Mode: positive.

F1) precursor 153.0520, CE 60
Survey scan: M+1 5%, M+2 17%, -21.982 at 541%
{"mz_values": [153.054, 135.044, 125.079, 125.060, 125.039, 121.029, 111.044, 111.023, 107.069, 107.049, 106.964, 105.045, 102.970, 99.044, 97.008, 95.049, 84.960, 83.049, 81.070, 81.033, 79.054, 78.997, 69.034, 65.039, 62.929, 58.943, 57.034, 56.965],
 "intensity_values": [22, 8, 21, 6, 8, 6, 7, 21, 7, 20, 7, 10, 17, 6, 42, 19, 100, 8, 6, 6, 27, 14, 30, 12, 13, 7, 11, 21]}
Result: Ion formula C6H10NaO3+; adduct and structure open. Another ion of the same compound would help confirm this. Some main peaks are unassigned, so the spectrum may be mixed. Retention time: 1.1 min.

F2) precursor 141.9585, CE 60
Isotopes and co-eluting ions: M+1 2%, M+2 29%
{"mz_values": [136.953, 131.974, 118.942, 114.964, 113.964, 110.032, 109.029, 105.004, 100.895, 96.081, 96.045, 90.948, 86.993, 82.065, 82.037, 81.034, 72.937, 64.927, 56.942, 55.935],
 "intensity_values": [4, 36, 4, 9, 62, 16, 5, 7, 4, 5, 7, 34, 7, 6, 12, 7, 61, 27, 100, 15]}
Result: Reads as inorganic or metal-containing ion. Confidence 0.80. Retention time: 1.1 min.

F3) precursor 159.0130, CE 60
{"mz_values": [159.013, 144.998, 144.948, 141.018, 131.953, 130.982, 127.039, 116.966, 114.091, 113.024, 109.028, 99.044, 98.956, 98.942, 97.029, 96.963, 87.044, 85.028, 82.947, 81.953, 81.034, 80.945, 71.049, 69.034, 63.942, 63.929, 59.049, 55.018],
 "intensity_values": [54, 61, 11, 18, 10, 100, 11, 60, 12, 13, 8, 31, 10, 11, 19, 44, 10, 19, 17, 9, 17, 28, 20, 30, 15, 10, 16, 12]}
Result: Reads as inorganic or metal-containing ion. Confidence 0.80. The spectrum may be mixed. Retention time: 1.2 min.

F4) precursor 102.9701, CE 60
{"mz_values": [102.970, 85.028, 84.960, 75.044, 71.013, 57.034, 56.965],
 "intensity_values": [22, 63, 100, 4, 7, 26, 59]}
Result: Reads as inorganic or metal-containing ion. Confidence 0.80. The spectrum may be mixed. Retention time: 1.2 min.

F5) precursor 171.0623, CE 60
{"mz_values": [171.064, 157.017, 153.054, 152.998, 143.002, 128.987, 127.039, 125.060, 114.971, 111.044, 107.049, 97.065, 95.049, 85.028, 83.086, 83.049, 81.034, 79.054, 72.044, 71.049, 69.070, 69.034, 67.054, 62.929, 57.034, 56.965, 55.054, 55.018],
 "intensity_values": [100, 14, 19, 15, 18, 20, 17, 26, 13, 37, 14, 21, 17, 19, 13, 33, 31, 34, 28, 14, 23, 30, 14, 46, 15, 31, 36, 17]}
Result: Best ion formula, uncertain: C6H12NaO4+. Another ion of the same compound would help confirm this. Confidence 0.67. The spectrum may be mixed. Retention time: 1.1 min.

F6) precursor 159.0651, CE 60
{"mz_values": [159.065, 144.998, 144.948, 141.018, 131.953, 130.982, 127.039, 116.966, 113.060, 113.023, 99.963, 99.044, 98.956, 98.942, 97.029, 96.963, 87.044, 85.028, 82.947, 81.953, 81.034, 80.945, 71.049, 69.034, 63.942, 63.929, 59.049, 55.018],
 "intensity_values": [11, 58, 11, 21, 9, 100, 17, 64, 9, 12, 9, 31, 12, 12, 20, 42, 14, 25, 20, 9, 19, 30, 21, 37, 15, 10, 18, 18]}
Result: Mass differences fit C2H4O2 to 99.044. Best ion formula, uncertain: C7H11O4+. Some main peaks are unassigned, so the spectrum may be mixed. The spectrum may be mixed. Retention time: 1.2 min.

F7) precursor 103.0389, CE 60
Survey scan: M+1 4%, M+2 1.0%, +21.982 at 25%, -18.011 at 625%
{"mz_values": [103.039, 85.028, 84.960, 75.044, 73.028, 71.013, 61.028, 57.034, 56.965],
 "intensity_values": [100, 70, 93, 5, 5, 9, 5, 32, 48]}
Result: Mass differences fit H2O to 85.028, CH4O to 71.013, CH2O2 to 57.034. Ion C4H7O3+, likely [M+H]+ of C4H6O3; structure open. Retention time: 1.1 min.

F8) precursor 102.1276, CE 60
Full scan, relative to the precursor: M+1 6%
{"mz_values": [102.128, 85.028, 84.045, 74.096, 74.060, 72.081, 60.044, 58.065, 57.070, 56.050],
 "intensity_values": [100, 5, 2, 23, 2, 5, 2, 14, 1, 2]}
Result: Mass differences fit C2H4 to 74.096. Peaks explained: 74.096 C4H12N+, 72.081 C4H10N+, 58.065 C3H8N+, 57.070 C4H9+. Ion C6H16N+, likely [M+H]+ of C6H15N; structure open. Class: Organonitrogen compounds. Confidence 0.90. Retention time: 1.3 min.
Ranked candidates for C6H15N [M+H]+: Triethylamine, CCN(CC)CC: 0.56; other: 0.44

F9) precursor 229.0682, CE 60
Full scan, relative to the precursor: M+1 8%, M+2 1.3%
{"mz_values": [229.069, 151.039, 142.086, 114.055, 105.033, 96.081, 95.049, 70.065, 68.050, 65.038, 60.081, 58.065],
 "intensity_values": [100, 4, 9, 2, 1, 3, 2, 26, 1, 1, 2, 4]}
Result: Low-mass fragments fit 70.065 C4H8N+, 68.050 C4H6N+, 58.065 C3H8N+. Retention time: 1.2 min.

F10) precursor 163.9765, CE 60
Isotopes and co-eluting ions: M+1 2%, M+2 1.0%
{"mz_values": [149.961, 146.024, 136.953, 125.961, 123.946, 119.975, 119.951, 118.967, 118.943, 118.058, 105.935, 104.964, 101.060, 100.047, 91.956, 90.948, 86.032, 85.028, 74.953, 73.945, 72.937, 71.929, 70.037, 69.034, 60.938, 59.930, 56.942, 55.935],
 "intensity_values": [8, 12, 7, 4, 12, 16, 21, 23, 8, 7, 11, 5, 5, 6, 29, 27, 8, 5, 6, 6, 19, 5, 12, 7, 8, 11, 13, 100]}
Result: Reads as inorganic or metal-containing ion. Confidence 0.80. Retention time: 1.3 min.

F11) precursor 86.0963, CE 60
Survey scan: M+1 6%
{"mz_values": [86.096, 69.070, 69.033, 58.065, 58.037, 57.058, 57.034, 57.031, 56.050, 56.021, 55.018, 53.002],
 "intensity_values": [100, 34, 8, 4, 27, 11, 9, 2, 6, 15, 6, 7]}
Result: Mass differences fit NH3 to 69.070, C2H4 to 58.065. Ion formula C5H12N+; adduct and structure open. Possibly formed in the source. Retention time: 1.1 min.

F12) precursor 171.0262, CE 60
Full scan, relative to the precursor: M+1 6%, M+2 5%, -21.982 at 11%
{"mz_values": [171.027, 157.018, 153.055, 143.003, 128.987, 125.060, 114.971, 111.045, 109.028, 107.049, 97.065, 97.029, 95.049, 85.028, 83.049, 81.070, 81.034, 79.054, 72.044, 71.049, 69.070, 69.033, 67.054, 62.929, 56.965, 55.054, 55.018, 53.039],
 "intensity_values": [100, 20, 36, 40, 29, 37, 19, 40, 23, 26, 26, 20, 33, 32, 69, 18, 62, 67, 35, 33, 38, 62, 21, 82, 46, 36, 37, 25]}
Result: Fragments: 69.033 C4H5O+, 55.018 C3H3O+. Ion C5H8NaO5+, likely [M+Na]+ of C5H8O5; structure open. Retention time: 1.1 min.

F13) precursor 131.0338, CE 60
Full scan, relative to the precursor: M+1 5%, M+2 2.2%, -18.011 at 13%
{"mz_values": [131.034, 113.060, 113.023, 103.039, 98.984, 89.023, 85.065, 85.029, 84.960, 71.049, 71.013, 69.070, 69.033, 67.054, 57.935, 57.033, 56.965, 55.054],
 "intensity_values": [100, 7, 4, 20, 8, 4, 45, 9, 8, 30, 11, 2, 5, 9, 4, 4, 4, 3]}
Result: Mass differences fit CO to 103.039, CH2O2 to 85.029, C2H4O2 to 71.013. Ion C5H7O4+, likely [M+H]+ of C5H6O4; structure open. Retention time: 1.2 min.

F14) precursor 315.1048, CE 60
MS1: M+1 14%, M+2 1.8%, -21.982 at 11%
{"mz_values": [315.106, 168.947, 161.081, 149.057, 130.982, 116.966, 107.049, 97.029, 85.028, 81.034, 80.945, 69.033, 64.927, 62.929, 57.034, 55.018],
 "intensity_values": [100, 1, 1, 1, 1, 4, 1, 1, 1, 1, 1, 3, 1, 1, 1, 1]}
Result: Best ion formula, uncertain: C12H20NaO8+. This scan alone may not settle the call. Confidence 0.83. Retention time: 1.2 min.

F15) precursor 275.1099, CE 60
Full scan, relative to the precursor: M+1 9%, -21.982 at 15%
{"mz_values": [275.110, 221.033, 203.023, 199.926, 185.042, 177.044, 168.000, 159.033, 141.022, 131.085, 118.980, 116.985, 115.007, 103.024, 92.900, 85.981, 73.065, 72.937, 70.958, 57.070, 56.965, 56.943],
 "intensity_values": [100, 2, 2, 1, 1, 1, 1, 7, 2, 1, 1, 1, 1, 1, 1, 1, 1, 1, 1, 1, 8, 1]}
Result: Best ion formula, uncertain: C10H20NaO7+. This scan alone may not settle the call. Retention time: 1.0 min.

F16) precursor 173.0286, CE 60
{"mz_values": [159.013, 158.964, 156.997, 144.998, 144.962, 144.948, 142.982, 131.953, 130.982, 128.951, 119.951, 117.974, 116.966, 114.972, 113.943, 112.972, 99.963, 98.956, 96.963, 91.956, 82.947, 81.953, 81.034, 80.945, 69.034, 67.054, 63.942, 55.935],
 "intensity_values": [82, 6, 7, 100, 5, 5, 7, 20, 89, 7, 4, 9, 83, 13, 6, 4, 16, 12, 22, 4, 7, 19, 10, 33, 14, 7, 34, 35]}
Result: Reads as inorganic or metal-containing ion. Confidence 0.80. The spectrum may be mixed. Retention time: 1.2 min.

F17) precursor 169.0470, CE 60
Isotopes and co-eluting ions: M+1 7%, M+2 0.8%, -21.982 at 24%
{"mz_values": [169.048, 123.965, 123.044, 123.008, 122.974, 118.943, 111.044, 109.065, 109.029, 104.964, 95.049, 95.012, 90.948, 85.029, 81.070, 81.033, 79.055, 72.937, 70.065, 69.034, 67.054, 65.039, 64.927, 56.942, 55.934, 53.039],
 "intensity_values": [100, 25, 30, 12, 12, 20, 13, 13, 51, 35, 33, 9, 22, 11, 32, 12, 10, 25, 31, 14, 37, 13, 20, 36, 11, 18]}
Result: Low-mass fragments fit 69.034 C4H5O+, 67.054 C5H7+, 53.039 C4H5+. Retention time: 1.2 min.

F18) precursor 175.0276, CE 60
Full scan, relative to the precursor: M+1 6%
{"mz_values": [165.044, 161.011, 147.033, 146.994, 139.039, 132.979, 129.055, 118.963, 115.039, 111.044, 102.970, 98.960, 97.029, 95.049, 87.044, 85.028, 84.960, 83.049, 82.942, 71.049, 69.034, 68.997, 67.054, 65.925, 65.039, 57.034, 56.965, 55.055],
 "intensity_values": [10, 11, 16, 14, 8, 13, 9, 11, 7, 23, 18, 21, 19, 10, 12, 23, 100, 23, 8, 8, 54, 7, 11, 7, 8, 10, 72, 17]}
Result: Mass differences fit CO to 147.033. Low-mass fragments fit 111.044 C6H7O2+, 97.029 C5H5O2+, 85.028 C4H5O2+, 83.049 C5H7O+, 69.034 C4H5O+. Retention time: 1.1 min.

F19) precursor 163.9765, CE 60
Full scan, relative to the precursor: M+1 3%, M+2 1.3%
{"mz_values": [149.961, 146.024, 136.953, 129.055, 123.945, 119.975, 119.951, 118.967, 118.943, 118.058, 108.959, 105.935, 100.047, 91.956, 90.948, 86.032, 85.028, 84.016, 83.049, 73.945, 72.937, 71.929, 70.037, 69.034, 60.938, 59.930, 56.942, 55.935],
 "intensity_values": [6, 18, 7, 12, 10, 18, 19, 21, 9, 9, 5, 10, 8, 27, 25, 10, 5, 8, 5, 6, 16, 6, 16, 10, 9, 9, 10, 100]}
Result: Reads as inorganic or metal-containing ion. Confidence 0.80. Retention time: 1.1 min.

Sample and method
Species: Cormus domestica
MS platform: Thermo Q Exactive Orbitrap
Run details: material: fruit; time: T2 (ripening stage 2); extract: ethanol:water 4:1; method: positive mode, data-dependent top5 MS2; chromatography: Reversed phase; ACQUITY UPLC BEH C18 (100 x 2.1mm,1.7um)
Dataset: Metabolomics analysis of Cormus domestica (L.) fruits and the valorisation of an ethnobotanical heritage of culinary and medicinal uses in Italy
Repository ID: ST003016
